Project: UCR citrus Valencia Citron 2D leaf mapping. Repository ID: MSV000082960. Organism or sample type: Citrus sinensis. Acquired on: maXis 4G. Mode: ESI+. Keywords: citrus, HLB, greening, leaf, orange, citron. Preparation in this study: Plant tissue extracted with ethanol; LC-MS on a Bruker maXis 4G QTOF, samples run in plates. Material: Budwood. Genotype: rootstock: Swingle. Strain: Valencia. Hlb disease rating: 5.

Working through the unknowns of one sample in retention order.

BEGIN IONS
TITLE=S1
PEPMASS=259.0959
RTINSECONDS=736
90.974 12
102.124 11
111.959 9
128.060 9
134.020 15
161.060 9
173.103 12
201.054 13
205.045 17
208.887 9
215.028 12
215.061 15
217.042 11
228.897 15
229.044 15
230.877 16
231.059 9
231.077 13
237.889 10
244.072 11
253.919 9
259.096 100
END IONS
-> Tentative composition C15H15O4+. Some main peaks are unassigned, so the spectrum may be mixed.

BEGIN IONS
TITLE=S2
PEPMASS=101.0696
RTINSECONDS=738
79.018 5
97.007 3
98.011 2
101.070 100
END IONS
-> Tentative composition C4H9N2O+. This scan alone may not settle the call.

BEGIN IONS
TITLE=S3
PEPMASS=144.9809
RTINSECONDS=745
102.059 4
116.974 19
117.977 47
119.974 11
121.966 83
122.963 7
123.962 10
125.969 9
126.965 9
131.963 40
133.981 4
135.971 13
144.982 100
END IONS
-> Likely inorganic or metal-containing ion.

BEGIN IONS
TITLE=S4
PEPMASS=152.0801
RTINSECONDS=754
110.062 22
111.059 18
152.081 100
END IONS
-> Tentative composition C7H10N3O+. This scan alone may not settle the call.

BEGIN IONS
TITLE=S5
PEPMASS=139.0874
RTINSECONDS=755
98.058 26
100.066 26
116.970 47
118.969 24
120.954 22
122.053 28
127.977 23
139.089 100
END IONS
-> Tentative composition C7H11N2O+. This scan alone may not settle the call.

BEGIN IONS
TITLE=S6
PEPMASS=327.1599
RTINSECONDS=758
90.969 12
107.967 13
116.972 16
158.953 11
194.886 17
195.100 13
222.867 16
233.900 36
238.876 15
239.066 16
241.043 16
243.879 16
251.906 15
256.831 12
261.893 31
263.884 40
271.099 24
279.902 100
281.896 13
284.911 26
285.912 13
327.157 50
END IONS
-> Tentative composition C20H23O4+. This scan alone may not settle the call. Some main peaks are unassigned, so the spectrum may be mixed.

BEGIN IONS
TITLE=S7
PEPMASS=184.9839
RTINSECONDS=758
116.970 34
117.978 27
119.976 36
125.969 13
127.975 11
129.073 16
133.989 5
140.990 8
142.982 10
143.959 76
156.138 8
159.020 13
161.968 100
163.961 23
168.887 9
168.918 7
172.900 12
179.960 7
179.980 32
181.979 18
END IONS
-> Likely inorganic or metal-containing ion.

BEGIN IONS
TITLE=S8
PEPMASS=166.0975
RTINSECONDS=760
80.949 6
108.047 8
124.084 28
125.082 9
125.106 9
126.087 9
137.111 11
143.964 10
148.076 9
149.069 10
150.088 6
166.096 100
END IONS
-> Tentative composition C8H12N3O+. This scan alone may not settle the call.

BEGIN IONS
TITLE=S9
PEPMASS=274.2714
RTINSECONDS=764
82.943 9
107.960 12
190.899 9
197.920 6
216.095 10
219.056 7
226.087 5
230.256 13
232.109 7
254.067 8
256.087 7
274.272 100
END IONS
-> Tentative composition C16H36NO2+. This scan alone may not settle the call.

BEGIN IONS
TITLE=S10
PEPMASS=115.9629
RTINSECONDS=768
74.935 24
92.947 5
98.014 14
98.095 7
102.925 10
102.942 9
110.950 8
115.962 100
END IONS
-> Likely inorganic or metal-containing ion. This scan alone may not settle the call.

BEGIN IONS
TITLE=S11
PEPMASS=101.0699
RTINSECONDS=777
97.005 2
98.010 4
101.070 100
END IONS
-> Tentative composition C4H9N2O+. This scan alone may not settle the call.

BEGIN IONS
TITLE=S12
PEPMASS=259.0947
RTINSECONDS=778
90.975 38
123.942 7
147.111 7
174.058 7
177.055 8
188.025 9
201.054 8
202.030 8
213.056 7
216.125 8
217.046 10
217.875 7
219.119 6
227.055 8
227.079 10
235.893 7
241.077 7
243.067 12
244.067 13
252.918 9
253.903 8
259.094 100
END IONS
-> Ion formula C15H15O4+; adduct and structure open. This scan alone may not settle the call.

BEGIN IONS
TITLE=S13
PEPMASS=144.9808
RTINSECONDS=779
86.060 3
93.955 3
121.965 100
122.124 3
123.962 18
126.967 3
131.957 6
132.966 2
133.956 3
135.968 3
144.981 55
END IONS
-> Likely inorganic or metal-containing ion.

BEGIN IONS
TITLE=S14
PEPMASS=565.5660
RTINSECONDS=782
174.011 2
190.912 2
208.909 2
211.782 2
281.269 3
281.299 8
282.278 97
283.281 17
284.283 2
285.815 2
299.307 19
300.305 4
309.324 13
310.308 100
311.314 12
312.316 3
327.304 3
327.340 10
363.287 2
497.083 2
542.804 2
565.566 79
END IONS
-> Likely N-[2-(hexadecanoylamino)ethyl]octadecanamide, CCCCCCCCCCCCCCCCCC(=O)NCCNC(=O)CCCCCCCCCCCCCCC or a close isomer (C36H72N2O2, [M+H]+).
Peak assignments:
282.278 C18H36NO+
299.307 C18H39N2O+
309.324 C20H41N2+
310.308 C20H40NO+
565.566 C36H73N2O2+ precursor
Chance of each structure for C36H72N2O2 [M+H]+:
N-[2-(hexadecanoylamino)ethyl]octadecanamide, CCCCCCCCCCCCCCCCCC(=O)NCCNC(=O)CCCCCCCCCCCCCCC: 72%
something else: 28%

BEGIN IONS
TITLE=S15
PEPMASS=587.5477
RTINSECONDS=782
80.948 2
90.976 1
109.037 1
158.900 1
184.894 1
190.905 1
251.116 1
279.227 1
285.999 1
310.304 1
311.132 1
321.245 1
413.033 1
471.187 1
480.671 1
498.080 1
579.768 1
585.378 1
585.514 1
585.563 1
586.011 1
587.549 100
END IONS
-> Ion formula C36H72N2NaO2+; adduct and structure open. This ion alone may not settle the call.
